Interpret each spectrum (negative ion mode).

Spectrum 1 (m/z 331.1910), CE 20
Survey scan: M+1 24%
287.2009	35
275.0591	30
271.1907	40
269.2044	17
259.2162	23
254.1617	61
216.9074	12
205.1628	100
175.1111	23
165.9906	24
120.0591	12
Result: Neutral losses: CO2 to 287.2009. Best ion formula, uncertain: C20H27O4-. Much of the strong signal is not assigned to this ion. Elutes at 1.3 min.

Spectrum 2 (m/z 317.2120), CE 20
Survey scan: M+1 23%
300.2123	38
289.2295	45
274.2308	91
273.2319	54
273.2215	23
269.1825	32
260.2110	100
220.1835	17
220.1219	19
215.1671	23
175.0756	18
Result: Neutral losses: CO2 to 273.2215. Assigned ions: 273.2215 C19H29O-, 175.0756 C11H11O2-. Best ion formula, uncertain: C20H29O3-. Much of the strong signal is not assigned to this ion. Elutes at 1.4 min.

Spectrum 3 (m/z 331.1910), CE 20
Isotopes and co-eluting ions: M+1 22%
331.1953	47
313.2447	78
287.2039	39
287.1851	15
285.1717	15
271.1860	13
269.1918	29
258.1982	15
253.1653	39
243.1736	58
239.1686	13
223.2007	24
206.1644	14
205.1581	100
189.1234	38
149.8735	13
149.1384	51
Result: Best ion formula, uncertain: C20H27O4-. This scan alone may not settle the call. Elutes at 1.3 min.

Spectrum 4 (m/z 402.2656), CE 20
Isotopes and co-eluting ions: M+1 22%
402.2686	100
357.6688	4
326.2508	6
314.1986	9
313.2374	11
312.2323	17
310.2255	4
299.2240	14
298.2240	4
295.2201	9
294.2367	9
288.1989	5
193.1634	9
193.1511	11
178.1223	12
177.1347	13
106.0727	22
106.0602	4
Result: No confident formula. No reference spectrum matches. Elutes at 1.3 min.

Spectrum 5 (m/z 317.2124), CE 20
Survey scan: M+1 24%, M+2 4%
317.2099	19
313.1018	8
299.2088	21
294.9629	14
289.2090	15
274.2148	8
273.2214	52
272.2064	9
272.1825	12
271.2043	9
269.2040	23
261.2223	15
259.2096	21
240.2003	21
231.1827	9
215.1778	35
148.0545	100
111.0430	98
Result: Neutral losses: CO2 to 273.2214. Main product ions: 273.2214 C19H29O-, 261.2223 C18H29O-. Ion formula C20H29O3-; adduct and structure open. Much of the strong signal is not assigned to this ion. Elutes at 1.3 min.

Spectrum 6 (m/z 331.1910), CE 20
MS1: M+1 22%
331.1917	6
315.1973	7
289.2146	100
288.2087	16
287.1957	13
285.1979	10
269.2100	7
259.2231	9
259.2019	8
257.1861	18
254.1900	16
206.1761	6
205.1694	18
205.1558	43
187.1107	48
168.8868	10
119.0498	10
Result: Best ion formula, uncertain: C20H27O4-. Much of the strong signal is not assigned to this ion. Elutes at 1.3 min.

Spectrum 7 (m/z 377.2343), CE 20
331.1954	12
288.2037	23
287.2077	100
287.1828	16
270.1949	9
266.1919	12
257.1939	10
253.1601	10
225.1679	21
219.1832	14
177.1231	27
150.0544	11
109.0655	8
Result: Likely formula C22H34O5 ([M-H]-, ion C22H33O5-). Much of the strong signal is not assigned to this ion. Elutes at 1.3 min.

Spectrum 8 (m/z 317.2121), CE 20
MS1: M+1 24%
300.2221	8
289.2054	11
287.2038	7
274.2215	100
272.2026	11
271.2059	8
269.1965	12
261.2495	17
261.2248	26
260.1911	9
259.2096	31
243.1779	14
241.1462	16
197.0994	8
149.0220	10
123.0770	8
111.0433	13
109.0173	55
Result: Best ion formula, uncertain: C20H29O3-. Much of the strong signal is not assigned to this ion. Elutes at 1.3 min.

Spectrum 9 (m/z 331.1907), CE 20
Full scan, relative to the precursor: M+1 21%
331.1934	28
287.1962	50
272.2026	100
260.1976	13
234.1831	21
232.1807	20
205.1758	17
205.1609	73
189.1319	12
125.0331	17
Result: Best ion formula, uncertain: C20H27O4-. This scan alone may not settle the call. Much of the strong signal is not assigned to this ion. Elutes at 1.3 min.

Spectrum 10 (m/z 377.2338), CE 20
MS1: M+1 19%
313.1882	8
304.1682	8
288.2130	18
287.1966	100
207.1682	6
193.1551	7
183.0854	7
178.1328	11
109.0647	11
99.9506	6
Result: Best ion formula, uncertain: C22H33O5-. Much of the strong signal is not assigned to this ion. Elutes at 1.3 min.

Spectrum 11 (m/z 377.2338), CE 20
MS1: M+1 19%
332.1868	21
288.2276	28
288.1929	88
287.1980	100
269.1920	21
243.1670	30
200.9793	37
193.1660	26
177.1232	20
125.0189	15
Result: Ion formula C22H33O5-; adduct and structure open. Much of the strong signal is not assigned to this ion. Elutes at 1.4 min.

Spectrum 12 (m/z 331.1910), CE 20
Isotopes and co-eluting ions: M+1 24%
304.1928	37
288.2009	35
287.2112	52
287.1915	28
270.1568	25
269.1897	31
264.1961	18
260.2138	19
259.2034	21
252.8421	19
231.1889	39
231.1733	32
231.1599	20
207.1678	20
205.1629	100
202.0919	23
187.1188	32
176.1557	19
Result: Assigned ions: 269.1897 C19H25O-, 231.1599 C12H23O4-. Best ion formula, uncertain: C20H27O4-. Much of the strong signal is not assigned to this ion. Elutes at 1.3 min.

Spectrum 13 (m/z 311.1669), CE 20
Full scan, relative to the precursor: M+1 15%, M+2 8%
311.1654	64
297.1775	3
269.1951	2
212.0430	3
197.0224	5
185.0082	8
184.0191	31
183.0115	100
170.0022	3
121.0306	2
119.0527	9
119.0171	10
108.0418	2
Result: Formula candidates: C17H27O3S- 0.14. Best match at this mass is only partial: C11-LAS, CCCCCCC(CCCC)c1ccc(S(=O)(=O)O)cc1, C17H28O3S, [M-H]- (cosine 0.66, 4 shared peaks). Elutes at 1.3 min.

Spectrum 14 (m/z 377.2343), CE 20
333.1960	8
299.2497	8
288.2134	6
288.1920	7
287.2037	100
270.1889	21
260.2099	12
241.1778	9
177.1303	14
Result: Ion formula C22H33O5-; adduct and structure open. This scan alone may not settle the call. Elutes at 1.3 min.

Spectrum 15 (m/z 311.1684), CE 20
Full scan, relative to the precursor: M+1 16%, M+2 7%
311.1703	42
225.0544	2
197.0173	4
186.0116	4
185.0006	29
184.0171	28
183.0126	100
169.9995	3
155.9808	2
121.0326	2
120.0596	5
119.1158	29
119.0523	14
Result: Likely formula C17H28O3S ([M-H]-, ion C17H27O3S-). This scan alone may not settle the call. Confidence 0.93. Elutes at 1.3 min.
Structure candidates for C17H28O3S [M-H]-, most likely first: 4-undecan-3-ylbenzenesulfonic acid, CCCCCCCCC(CC)c1ccc(S(=O)(=O)O)cc1 12%; 4-undecan-6-ylbenzenesulfonic acid, CCCCCC(CCCCC)c1ccc(S(=O)(=O)O)cc1 10%; C11-LAS, CCCCCCC(CCCC)c1ccc(S(=O)(=O)O)cc1 6%; 4-undecan-2-ylbenzenesulfonic acid, CCCCCCCCCC(C)c1ccc(S(=O)(=O)O)cc1 6%; not listed 66%

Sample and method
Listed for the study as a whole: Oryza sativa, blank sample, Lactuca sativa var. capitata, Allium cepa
Mass spectrometer: Waters Xevo G2 Q-Tof
Run details: organism: Zingiber mioga; tissue: spike inflorescence
Dataset: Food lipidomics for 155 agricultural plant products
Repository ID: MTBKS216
